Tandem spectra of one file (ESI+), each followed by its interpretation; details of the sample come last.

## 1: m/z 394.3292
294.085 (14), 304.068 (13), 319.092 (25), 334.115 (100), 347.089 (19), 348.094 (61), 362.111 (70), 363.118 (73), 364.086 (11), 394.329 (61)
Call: The ion is C22H45NNaO3+. Another ion of the same compound would help confirm this. Much of the strong signal is not assigned to this ion. Elutes at 10.0 min.

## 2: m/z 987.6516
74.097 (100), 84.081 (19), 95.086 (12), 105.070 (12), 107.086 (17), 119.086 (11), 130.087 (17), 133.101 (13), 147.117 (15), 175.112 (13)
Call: Assigned ions: 130.087 C6H12NO2+, 107.086 C8H11+, 84.081 C5H10N+, 74.097 C4H12N+. Tentatively CCOC1CCC(CC(C)C2CC(=O)C(C)C=C(C)C(OCC)C(OC)C(=O)C(C)CC(C)C=CC=CC=C(C)C(OC)CC3CCC(C)C(O)(O3)C(=O)C(=O)N3CCCCC3C(=O)O2)CC1OC or a related isomer (C55H87NO13, [M+NH4]+). Elutes at 10.4 min.
Structure candidates for C55H87NO13 [M+NH4]+, most likely first: CCCCOC1CCC(CC(C)C2CC(=O)C(C)C=C(C)C(O)C(OC)C(=O)C(C)CC(C)C=CC=CC=C(C)C(OC)CC3CCC(C)C(O)(O3)C(=O)C(=O)N3CCCCC3C(=O)O2)CC1OC: 6% | CCOC1CCC(CC(C)C2CC(=O)C(C)C=C(C)C(OCC)C(OC)C(=O)C(C)CC(C)C=CC=CC=C(C)C(OC)CC3CCC(C)C(O)(O3)C(=O)C(=O)N3CCCCC3C(=O)O2)CC1OC: 6% | C=C1C(C)CC(C)C=CC=CC=C(C)C(OC)CC2CCC(C)C(O)(O2)C(=O)C(=O)N2CCCCC2C(=O)OC(C(C)CC2CCC(OCCOC)C(OC)C2)CC(=O)C(C)C=C(C)C(O)C1OC: 5% | CCCOC1CCC(CC(C)C2CC(=O)C(C)C=C(C)C(OC)C(OC)C(=O)C(C)CC(C)C=CC=CC=C(C)C(OC)CC3CCC(C)C(O)(O3)C(=O)C(=O)N3CCCCC3C(=O)O2)CC1OC: 4% | not listed: 79%

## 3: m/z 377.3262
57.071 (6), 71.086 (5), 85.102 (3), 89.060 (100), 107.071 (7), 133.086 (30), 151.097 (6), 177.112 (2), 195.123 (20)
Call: Tentatively 2-[2-[2-(2-tridecoxyethoxy)ethoxy]ethoxy]ethanol, CCCCCCCCCCCCCOCCOCCOCCOCCO or a related isomer (C21H44O5, [M+H]+). Class: Organooxygen compounds. Elutes at 10.7 min.
Structure candidates for C21H44O5 [M+H]+, most likely first: 2-[2-[2-(2-tridecoxyethoxy)ethoxy]ethoxy]ethanol, CCCCCCCCCCCCCOCCOCCOCCOCCO: 58% | not listed: 42%

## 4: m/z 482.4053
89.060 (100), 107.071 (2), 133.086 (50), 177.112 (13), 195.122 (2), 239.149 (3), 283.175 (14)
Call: C25H56NO7+; most likely C25H52O7 as [M+NH4]+. No structure assigned. Class: Organooxygen compounds. Elutes at 10.6 min.
Structure candidates for C25H52O7 [M+NH4]+, most likely first: CCCCCCCCCCCCCOCCOCCOCCOCCOCCOCCO: 27% | CCCCCCCCCCCC(C)OCCOCCOCCOCCOCCOCCO (in silico): 8% | not listed: 65%

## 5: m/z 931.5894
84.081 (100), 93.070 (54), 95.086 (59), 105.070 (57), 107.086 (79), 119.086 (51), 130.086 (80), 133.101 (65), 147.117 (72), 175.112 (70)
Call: [M+NH4]+ of C51H79NO13, probably Rapamycin, COC1CC2CCC(C)C(O)(O2)C(=O)C(=O)N2CCCCC2C(=O)OC(C(C)CC2CCC(O)C(OC)C2)CC(=O)C(C)C=C(C)C(O)C(OC)C(=O)C(C)CC(C)C=CC=CC=C1C. Class: Peptidomimetics. Elutes at 10.4 min.
Structure candidates for C51H79NO13 [M+NH4]+, most likely first: Rapamycin, COC1CC2CCC(C)C(O)(O2)C(=O)C(=O)N2CCCCC2C(=O)OC(C(C)CC2CCC(O)C(OC)C2)CC(=O)C(C)C=C(C)C(O)C(OC)C(=O)C(C)CC(C)C=CC=CC=C1C: 78% | Seco Rapamycin, COC(CC1CCC(C)C(O)(C(=O)C(=O)N2CCCCC2C(=O)O)O1)C(C)=CC=CC=CC(C)CC(C)C(=O)C(OC)C(O)C(C)=CC(C)C(=O)C=CC(C)CC1CCC(O)C(OC)C1: 4% | not listed: 18%

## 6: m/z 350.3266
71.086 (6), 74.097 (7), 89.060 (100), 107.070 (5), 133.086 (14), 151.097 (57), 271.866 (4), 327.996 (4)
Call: Fragments: 151.097 C6H15O4+, 71.086 C5H11+. Tentatively 2-[2-(2-tridecoxyethoxy)ethoxy]ethanol, CCCCCCCCCCCCCOCCOCCOCCO or a related isomer (C19H40O4, [M+NH4]+). Elutes at 10.7 min.
Structure candidates for C19H40O4 [M+NH4]+, most likely first: 2-[2-(2-tridecoxyethoxy)ethoxy]ethanol, CCCCCCCCCCCCCOCCOCCOCCO: 66% | 2-[2-(2-tridecan-2-yloxyethoxy)ethoxy]ethanol, CCCCCCCCCCCC(C)OCCOCCOCCO: 3% | not listed: 31%

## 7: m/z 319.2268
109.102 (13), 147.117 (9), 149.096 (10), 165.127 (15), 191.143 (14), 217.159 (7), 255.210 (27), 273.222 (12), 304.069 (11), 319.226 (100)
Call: Mass differences fit CH2O2 to 273.222, CH2O2 + H2O to 255.210. Main product ions: 191.143 C13H19O+, 165.127 C11H17O+, 109.102 C8H13+. C20H31O3+; most likely C20H30O3 as [M+H]+. No structure assigned. Class: Prenol lipids. Elutes at 10.1 min.

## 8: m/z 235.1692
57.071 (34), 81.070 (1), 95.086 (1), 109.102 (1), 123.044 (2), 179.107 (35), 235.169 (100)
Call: Mass differences fit C4H8 to 179.107. Fragments: 179.107 C11H15O2+, 123.044 C7H7O2+, 57.071 C4H9+. [M+H]+ of C15H22O2; best candidate, uncertain: 3,5-Ditert-butyl-4-hydroxybenzaldehyde, CC(C)(C)c1cc(C=O)cc(C(C)(C)C)c1O. Elutes at 10.0 min.
Structure candidates for C15H22O2 [M+H]+, most likely first: 3,5-Ditert-butyl-4-hydroxybenzaldehyde, CC(C)(C)c1cc(C=O)cc(C(C)(C)C)c1O: 59% | 3,5-Di-tert-butylsalicylaldehyde, CC(C)(C)c1cc(C=O)c(O)c(C(C)(C)C)c1: 6% | not listed: 35%

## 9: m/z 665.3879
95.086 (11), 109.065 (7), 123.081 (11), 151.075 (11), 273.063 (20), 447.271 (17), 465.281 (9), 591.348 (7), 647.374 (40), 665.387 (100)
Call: Assigned ions: 151.075 C9H11O2+, 123.081 C8H11O+, 109.065 C7H9O+, 95.086 C7H11+. The ion is C34H58NaO11+. Elutes at 10.1 min.

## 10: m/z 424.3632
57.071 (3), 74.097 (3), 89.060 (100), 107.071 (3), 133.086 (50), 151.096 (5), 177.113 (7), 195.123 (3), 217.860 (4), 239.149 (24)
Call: Likely Laureth-5, CCCCCCCCCCCCOCCOCCOCCOCCOCCO or a close isomer (C22H46O6, [M+NH4]+). Class: Organooxygen compounds. Elutes at 10.4 min.
Structure candidates for C22H46O6 [M+NH4]+, most likely first: Laureth-5, CCCCCCCCCCCCOCCOCCOCCOCCOCCO: 48% | CCCCCCCCCCC(C)OCCOCCOCCOCCOCCO: 17% | CCCCCCCCCC(CC)OCCOCCOCCOCCOCCO: 9% | CCCCCCCC(CCCC)OCCOCCOCCOCCOCCO: 4% | not listed: 22%

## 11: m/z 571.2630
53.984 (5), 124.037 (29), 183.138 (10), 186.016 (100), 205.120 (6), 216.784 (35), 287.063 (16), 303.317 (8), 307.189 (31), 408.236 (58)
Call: Main product ions: 408.236 C20H35NNaO6+, 186.016 C8H5NNaO3+. [M+Na]+ of C28H40N2O9; best candidate, uncertain: Antimycin A, CCCCCCC1C(=O)OC(C)C(NC(=O)c2cccc(NC=O)c2O)C(=O)OC(C)C1OC(=O)CC(C)C. Elutes at 10.0 min.
Structure candidates for C28H40N2O9 [M+Na]+, most likely first: Antimycin A, CCCCCCC1C(=O)OC(C)C(NC(=O)c2cccc(NC=O)c2O)C(=O)OC(C)C1OC(=O)CC(C)C: 63% | Antimycin A1a, CCCCCCC1C(=O)OC(C)C(NC(=O)c2cccc(NC=O)c2O)C(=O)OC(C)C1OC(=O)C(C)CC: 14% | CCCCCCC1C(=O)OC(C)C(NC(=O)c2cccc(NC=O)c2O)C(=O)OC(C)C1C(C)(CC)C(=O)O: 3% | not listed: 20%

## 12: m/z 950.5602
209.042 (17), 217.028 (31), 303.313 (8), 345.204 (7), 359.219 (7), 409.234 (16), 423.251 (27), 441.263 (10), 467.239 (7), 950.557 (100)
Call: Assigned ions: 441.263 C25H38NaO5+, 423.251 C25H36NaO4+, 209.042 C8H10NaO5+. C52H81NNaO13+; most likely C52H81NO13 as [M+Na]+. No structure assigned. Elutes at 10.5 min.
Structure candidates for C52H81NO13 [M+Na]+, most likely first: COC1CC2CCC(C)C(O)(O2)C(=O)C(=O)N2CCCCC2C(=O)OC(C(C)CC2CCC(OC)C(OC)C2)CC(=O)C(C)C=C(C)C(O)C(OC)C(=O)C(C)CC(C)C=CC=CC=C1C: 15% | COC1CC2CCC(C)C(O)(O2)C(=O)C(=O)N2CCCCC2C(=O)OC(C(C)CC2CCC(O)C(OC)C2)CC(=O)C(C)C=C(C)C(OC)C(OC)C(=O)C(C)CC(C)C=CC=CC=C1C: 14% | C49-methyl rapamycin, CCOC1CC2CCC(C)C(O)(O2)C(=O)C(=O)N2CCCCC2C(=O)OC(C(C)CC2CCC(O)C(OC)C2)CC(=O)C(C)C=C(C)C(O)C(OC)C(=O)C(C)CC(C)C=CC=CC=C1C: 9% | COC1CC2CCC(C)C(O)(O2)C(=O)C(=O)N2CCCCC2C(=O)OC(C(C)CC2CCC(O)C(OC)C2)CC(=O)C(C)=CC(C)C(O)C(OC)C(=O)C(C)CCC(C)C=CC=CC=C1C: 9% | COC1CC2CCC(C)C(O)(O2)C(=O)C(=O)N2CCCCC2C(=O)OC(C(C)CC2CCC(O)C(OC)C2)CC(=O)C(C)C=C(C)C(O)C(OC)C(=O)C(C)C(C)C(C)C=CC=CC=C1C: 7% | not listed: 46%

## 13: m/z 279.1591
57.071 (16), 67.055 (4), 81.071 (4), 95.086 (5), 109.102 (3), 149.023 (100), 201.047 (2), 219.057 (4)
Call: Fragment formulas: 149.023 C8H5O3+, 95.086 C7H11+, 81.071 C6H9+, 57.071 C4H9+. Likely Dibutyl phthalate, CCCCOC(=O)c1ccccc1C(=O)OCCCC or a close isomer (C16H22O4, [M+H]+). Class: Benzene and substituted derivatives. Elutes at 10.2 min.
Structure candidates for C16H22O4 [M+H]+, most likely first: Dibutyl phthalate, CCCCOC(=O)c1ccccc1C(=O)OCCCC: 81% | Diisobutyl phthalate, CC(C)COC(=O)c1ccccc1C(=O)OCC(C)C: 6% | not listed: 13%

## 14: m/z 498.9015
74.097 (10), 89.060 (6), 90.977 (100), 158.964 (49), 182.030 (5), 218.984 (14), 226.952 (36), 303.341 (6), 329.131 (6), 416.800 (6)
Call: Likely salt cluster ion: C7H3O10F6Na6+. Elutes at 10.6 min.

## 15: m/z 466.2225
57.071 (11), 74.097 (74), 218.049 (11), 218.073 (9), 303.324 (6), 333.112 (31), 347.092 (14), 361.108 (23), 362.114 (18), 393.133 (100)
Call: Fragment formulas: 333.112 C21H17O4+, 74.097 C4H12N+, 57.071 C4H9+. C27H32NO6+; most likely C27H31NO6 as [M+H]+. No structure assigned. Elutes at 10.1 min.

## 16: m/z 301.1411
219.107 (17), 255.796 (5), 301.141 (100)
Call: Tentative composition C16H22NaO4+. This scan alone may not settle the call. Elutes at 10.3 min.

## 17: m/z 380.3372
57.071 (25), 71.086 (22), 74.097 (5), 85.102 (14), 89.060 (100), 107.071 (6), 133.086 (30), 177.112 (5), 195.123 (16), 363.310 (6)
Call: Fragment formulas: 71.086 C5H11+, 57.071 C4H9+. Likely 3,6,9,12-Tetraoxatetracosan-1-ol, CCCCCCCCCCCCOCCOCCOCCOCCO or a close isomer (C20H42O5, [M+NH4]+). Class: Organooxygen compounds. Elutes at 10.5 min.
Structure candidates for C20H42O5 [M+NH4]+, most likely first: 3,6,9,12-Tetraoxatetracosan-1-ol, CCCCCCCCCCCCOCCOCCOCCOCCO: 81% | 2-[2-[2-[2-(5-methylundecoxy)ethoxy]ethoxy]ethoxy]ethanol, CCCCCCC(C)CCCCOCCOCCOCCOCCO: 5% | not listed: 14%

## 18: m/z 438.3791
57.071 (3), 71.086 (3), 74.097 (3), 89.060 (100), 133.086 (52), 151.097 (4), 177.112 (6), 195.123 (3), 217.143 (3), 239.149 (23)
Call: Assigned ions: 239.149 C10H23O6+, 151.097 C6H15O4+. C23H52NO6+; most likely C23H48O6 as [M+NH4]+. No structure assigned. Class: Organooxygen compounds. Elutes at 10.7 min.
Structure candidates for C23H48O6 [M+NH4]+, most likely first: 2-[2-[2-[2-(2-tridecoxyethoxy)ethoxy]ethoxy]ethoxy]ethanol, CCCCCCCCCCCCCOCCOCCOCCOCCOCCO: 20% | CCCCCCCCCCCC(C)OCCOCCOCCOCCOCCO (in silico): 11% | not listed: 69%

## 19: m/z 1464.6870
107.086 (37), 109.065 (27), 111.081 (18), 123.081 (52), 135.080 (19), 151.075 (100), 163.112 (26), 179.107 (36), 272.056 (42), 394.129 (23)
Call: By mass alone: 163.112 C11H15O+, 151.075 C9H11O2+, 135.080 C9H11O+, 123.081 C8H11O+, 111.081 C7H11O+, 109.065 C7H9O+, 107.086 C8H11+. No confident formula. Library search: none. Elutes at 10.0 min.

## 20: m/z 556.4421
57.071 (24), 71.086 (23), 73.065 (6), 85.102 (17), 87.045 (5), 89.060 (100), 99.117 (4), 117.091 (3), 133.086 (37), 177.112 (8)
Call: Fragment formulas: 133.086 C6H13O3+, 89.060 C4H9O2+, 71.086 C5H11+, 57.071 C4H9+. Likely Octaethylene glycol monododecyl ether, CCCCCCCCCCCCOCCOCCOCCOCCOCCOCCOCCOCCO or a close isomer (C28H58O9, [M+NH4]+). Class: Organooxygen compounds. Elutes at 10.5 min.
Structure candidates for C28H58O9 [M+NH4]+, most likely first: Octaethylene glycol monododecyl ether, CCCCCCCCCCCCOCCOCCOCCOCCOCCOCCOCCOCCO: 74% | not listed: 26%

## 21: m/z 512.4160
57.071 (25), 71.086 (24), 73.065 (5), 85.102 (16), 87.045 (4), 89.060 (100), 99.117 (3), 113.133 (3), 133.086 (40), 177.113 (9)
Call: Fragments: 177.113 C8H17O4+, 133.086 C6H13O3+, 89.060 C4H9O2+, 85.102 C6H13+, 71.086 C5H11+, 57.071 C4H9+. Tentatively Dodecylheptaglycol, CCCCCCCCCCCCOCCOCCOCCOCCOCCOCCOCCO or a related isomer (C26H54O8, [M+NH4]+). Elutes at 10.5 min.
Structure candidates for C26H54O8 [M+NH4]+, most likely first: Dodecylheptaglycol, CCCCCCCCCCCCOCCOCCOCCOCCOCCOCCOCCO: 54% | not listed: 46%

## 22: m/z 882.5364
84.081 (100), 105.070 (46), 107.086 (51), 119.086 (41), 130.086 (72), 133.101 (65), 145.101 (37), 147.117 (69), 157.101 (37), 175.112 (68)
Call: Fragments: 175.112 C12H15O+, 147.117 C11H15+, 130.086 C6H12NO2+, 84.081 C5H10N+. Tentative composition C50H76NO12+. Elutes at 10.4 min.
Structure candidates, most likely first: COC1CC(CC(C)C2CC(=O)C(C)=CC(C)C(O)C(OC)C(=O)C(C)CC(C)C=CC=CC=C(C)C(O)CC3CCC(C)C(O)(O3)C(=O)C(=O)N3CCCCC3C(=O)O2)CCC1O as [M+H-H2O]+: 18% | COC1CC(CC(C)C2CC(=O)C(C)C=C(C)C(O)C(OC)C(=O)C(C)CC(C)C=CC=CC=C(C)C=CC3CCC(C)C(O)(O3)C(=O)C(=O)N3CCCCC3C(=O)O2)CCC1O as [M+H]+: 5% | 41-O-demethylrapamycin, COC1CC2CCC(C)C(O)(O2)C(=O)C(=O)N2CCCCC2C(=O)OC(C(C)CC2CCC(O)C(O)C2)CC(=O)C(C)C=C(C)C(O)C(OC)C(=O)C(C)CC(C)C=CC=CC=C1C as [M+H-H2O]+: 3% | not listed: 74%

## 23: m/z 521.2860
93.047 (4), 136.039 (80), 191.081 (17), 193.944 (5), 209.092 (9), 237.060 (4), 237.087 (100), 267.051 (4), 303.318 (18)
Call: Peaks explained: 237.087 C11H13N2O4+, 191.081 C10H11N2O2+, 136.039 C7H6NO2+. Tentatively CCCCCCC1C(=O)OC(C)C(NC(=O)c2cccc(N)c2O)C(=O)OC(C)C1OC(=O)CC(C)C or a related isomer (C27H40N2O8, [M+H]+). Class: Carboxylic acids and derivatives. Elutes at 10.7 min.
Structure candidates for C27H40N2O8 [M+H]+, most likely first: CCCCCCC1C(=O)OC(C)C(NC(=O)c2cccc(N)c2O)C(=O)OC(C)C1OC(=O)CC(C)C: 17% | Deformylated antimycin A1a, CCCCCCC1C(=O)OC(C)C(NC(=O)c2cccc(N)c2O)C(=O)OC(C)C1OC(=O)C(C)CC: 5% | not listed: 78%

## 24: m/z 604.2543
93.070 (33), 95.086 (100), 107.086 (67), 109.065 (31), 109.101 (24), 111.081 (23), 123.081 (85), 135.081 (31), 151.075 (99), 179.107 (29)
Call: Assigned ions: 151.075 C9H11O2+, 123.081 C8H11O+, 107.086 C8H11+, 95.086 C7H11+. Tentative composition C34H38NO9+. Elutes at 10.0 min.
Structure candidates for C34H41NO11 [M+H-2H2O]+, most likely first: Demethyl-desacetyl-rifamycin S, CC1=CC=CC(C)C(O)C(C)C(O)C(C)C(O)C(C)C(O)C=COC2(C)Oc3c(C)c(O)c4c(c3C2=O)C(=O)C=C(NC1=O)C4=O: 10% | not listed: 90%

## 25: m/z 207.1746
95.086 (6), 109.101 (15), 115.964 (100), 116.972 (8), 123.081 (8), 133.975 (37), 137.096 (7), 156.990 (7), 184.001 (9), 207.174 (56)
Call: Fragments: 123.081 C8H11O+, 109.101 C8H13+. C14H23O+; most likely C14H22O as [M+H]+. No structure assigned. Much of the strong signal is not assigned to this ion. Elutes at 10.1 min.

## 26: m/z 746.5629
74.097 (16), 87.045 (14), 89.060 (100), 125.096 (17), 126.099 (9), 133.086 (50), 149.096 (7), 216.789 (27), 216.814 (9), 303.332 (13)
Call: Fragment formulas: 133.086 C6H13O3+, 125.096 C8H13O+, 89.060 C4H9O2+. C37H80NO13+; most likely C37H76O13 as [M+NH4]+. No structure assigned. Class: Organooxygen compounds. Elutes at 10.6 min.
Structure candidates for C37H76O13 [M+NH4]+, most likely first: CCCCCCCCCCCCCOCCOCCOCCOCCOCCOCCOCCOCCOCCOCCOCCOCCO: 46% | CC(C)CCCCCCCCCCOCCOCCOCCOCCOCCOCCOCCOCCOCCOCCOCCOCCO: 4% | not listed: 50%

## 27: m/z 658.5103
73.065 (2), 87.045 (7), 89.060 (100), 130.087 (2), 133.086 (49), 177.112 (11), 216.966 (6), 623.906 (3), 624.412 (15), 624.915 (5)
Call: Peaks explained: 177.112 C8H17O4+, 133.086 C6H13O3+, 89.060 C4H9O2+, 87.045 C4H7O2+. C33H72NO11+; most likely C33H68O11 as [M+NH4]+. No structure assigned. Class: Organooxygen compounds. Elutes at 10.6 min.
Structure candidates for C33H68O11 [M+NH4]+, most likely first: C13-Alcohol-10-ethoxylate, CCCCCCCCCCCCCOCCOCCOCCOCCOCCOCCOCCOCCOCCOCCO: 23% | CCCCCCCCCCCC(C)OCCOCCOCCOCCOCCOCCOCCOCCOCCOCCO: 20% | CC(C)CCCCCCCCCCOCCOCCOCCOCCOCCOCCOCCOCCOCCOCCO: 5% | not listed: 52%

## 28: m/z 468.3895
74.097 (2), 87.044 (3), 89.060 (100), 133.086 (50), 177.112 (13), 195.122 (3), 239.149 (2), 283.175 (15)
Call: C24H54NO7+; most likely C24H50O7 as [M+NH4]+. No structure assigned. Class: Organooxygen compounds. Elutes at 10.4 min.
Structure candidates for C24H50O7 [M+NH4]+, most likely first: Hexaethylene glycol monododecyl ether, CCCCCCCCCCCCOCCOCCOCCOCCOCCOCCO: 38% | CCCCCCCCCCC(C)OCCOCCOCCOCCOCCOCCO (in silico): 5% | not listed: 57%

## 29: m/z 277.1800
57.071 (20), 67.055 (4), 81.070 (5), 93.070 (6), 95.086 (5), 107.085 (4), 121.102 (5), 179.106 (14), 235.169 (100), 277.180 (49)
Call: Mass differences fit C2H2O to 235.169. Peaks explained: 235.169 C15H23O2+, 179.106 C11H15O2+, 93.070 C7H9+, 57.071 C4H9+. Tentatively (2,6-ditert-butyl-4-formylphenyl) acetate, CC(=O)Oc1c(C(C)(C)C)cc(C=O)cc1C(C)(C)C or a related isomer (C17H24O3, [M+H]+). Elutes at 10.1 min.
Structure candidates for C17H24O3 [M+H]+, most likely first: (2,6-ditert-butyl-4-formylphenyl) acetate, CC(=O)Oc1c(C(C)(C)C)cc(C=O)cc1C(C)(C)C: 35% | (2,4-ditert-butyl-6-formylphenyl) acetate, CC(=O)Oc1c(C=O)cc(C(C)(C)C)cc1C(C)(C)C: 5% | (3,6-ditert-butyl-2-formylphenyl) acetate, CC(=O)Oc1c(C(C)(C)C)ccc(C(C)(C)C)c1C=O: 3% | CC(=O)OC=C1C=C(C(C)(C)C)C(=O)C(C(C)(C)C)=C1: 3% | not listed: 54%

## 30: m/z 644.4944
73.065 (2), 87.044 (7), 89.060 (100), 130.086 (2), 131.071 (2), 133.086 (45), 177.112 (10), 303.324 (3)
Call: Assigned ions: 177.112 C8H17O4+, 133.086 C6H13O3+, 89.060 C4H9O2+, 87.044 C4H7O2+. C32H70NO11+; most likely C32H66O11 as [M+NH4]+. No structure assigned. Class: Organooxygen compounds. Elutes at 10.3 min.
Structure candidates for C32H66O11 [M+NH4]+, most likely first: CCCCCCCCCCCCOCCOCCOCCOCCOCCOCCOCCOCCOCCOCCO: 37% | CC(C)CC(C)CC(CC(C)C)OCCOCCOCCOCCOCCOCCOCCOCCOCCOCCO: 6% | CCCCCCCCCCC(C)OCCOCCOCCOCCOCCOCCOCCOCCOCCOCCO (in silico): 4% | not listed: 53%

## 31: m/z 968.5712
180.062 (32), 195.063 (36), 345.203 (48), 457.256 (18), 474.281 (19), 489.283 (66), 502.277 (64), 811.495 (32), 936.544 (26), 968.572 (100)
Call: Mass differences fit CH4O to 936.544. No confident formula. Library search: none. Elutes at 10.2 min.

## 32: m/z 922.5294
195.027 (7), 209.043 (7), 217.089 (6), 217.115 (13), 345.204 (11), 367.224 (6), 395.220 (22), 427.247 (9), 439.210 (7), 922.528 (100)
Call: Assigned ions: 427.247 C24H36NaO5+, 395.220 C23H32NaO4+, 345.204 C19H30NaO4+. Tentatively COC1CC(CC(C)C2CC(=O)C(C)C=C(C)C(O)C(OC)C(=O)C(C)CC(C)C=CC=CC=C(C)C(O)CC3CCC(C)C(O)(O3)C(=O)C(=O)N3CCCCC3C(=O)O2)CCC1O or a related isomer (C50H77NO13, [M+Na]+). Elutes at 10.2 min.
Structure candidates for C50H77NO13 [M+Na]+, most likely first: COC1CC2CCC(C)C(O)(O2)C(=O)C(=O)N2CCCCC2C(=O)OC(C(C)CC2CCC(O)C(OC)C2)CC(=O)C(C)C=C(C)C(O)C(O)C(=O)C(C)CC(C)C=CC=CC=C1C: 18% | COC1CC(CC(C)C2CC(=O)C(C)C=C(C)C(O)C(OC)C(=O)C(C)CC(C)C=CC=CC=C(C)C(O)CC3CCC(C)C(O)(O3)C(=O)C(=O)N3CCCCC3C(=O)O2)CCC1O: 12% | COC1CC2CCC(C)C(O)(O2)C(=O)C(=O)N2CCCCC2C(=O)OC(C(C)CC2CCC(O)C(O)C2)CC(=O)C(C)=CC(C)C(O)C(OC)C(=O)C(C)CC(C)C=CC=CC=C1C: 6% | COC1CC2CCC(C)C(O)(O2)C(=O)C(=O)N2CCCCC2C(=O)OC(C(C)CC2CCC(O)C(OC)C2)CC(=O)C=CC(C)C(O)C(OC)C(=O)C(C)CC(C)C=CC=CC=C1C: 4% | COC1CC2CCC(C)C(O)(O2)C(=O)C(=O)N2CCCCC2C(=O)OC(C(C)CC2CCC(O)C(OC)C2)CC(=O)C(C)=CC(C)C(O)C(OC)C(=O)CCC(C)C=CC=CC=C1C: 4% | not listed: 56%

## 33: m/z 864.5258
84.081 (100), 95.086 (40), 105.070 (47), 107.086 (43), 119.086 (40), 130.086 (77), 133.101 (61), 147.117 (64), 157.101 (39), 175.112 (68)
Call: Peaks explained: 175.112 C12H15O+, 130.086 C6H12NO2+, 84.081 C5H10N+. Tentative composition C50H74NO11+. Elutes at 10.4 min.
Structure candidates for C50H77NO13 [M+H-2H2O]+, most likely first: COC1CC(CC(C)C2CC(=O)C(C)C=C(C)C(O)C(OC)C(=O)C(C)CC(C)C=CC=CC=C(C)C(O)CC3CCC(C)C(O)(O3)C(=O)C(=O)N3CCCCC3C(=O)O2)CCC1O: 17% | 41-O-demethylrapamycin, COC1CC2CCC(C)C(O)(O2)C(=O)C(=O)N2CCCCC2C(=O)OC(C(C)CC2CCC(O)C(O)C2)CC(=O)C(C)C=C(C)C(O)C(OC)C(=O)C(C)CC(C)C=CC=CC=C1C: 3% | not listed: 80%

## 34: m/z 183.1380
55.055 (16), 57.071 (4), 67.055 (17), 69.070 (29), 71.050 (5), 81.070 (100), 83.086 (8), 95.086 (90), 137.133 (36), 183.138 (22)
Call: Mass differences fit CH2O2 to 137.133. Fragments: 137.133 C10H17+, 95.086 C7H11+, 81.070 C6H9+, 69.070 C5H9+, 67.055 C5H7+, 55.055 C4H7+. C11H19O2+; most likely C11H18O2 as [M+H]+. No structure assigned. Elutes at 10.4 min.

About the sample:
Mass spectrometer: Q Exactive HF
Preparation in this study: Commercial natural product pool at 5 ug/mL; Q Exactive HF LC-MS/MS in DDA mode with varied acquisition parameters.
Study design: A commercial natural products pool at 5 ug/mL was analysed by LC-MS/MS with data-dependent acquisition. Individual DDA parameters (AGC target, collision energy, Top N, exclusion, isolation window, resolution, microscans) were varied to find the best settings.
Method: DDA, apex trigger on
Material: commercial natural products pool
Dose: 5 ug/mL
Dataset: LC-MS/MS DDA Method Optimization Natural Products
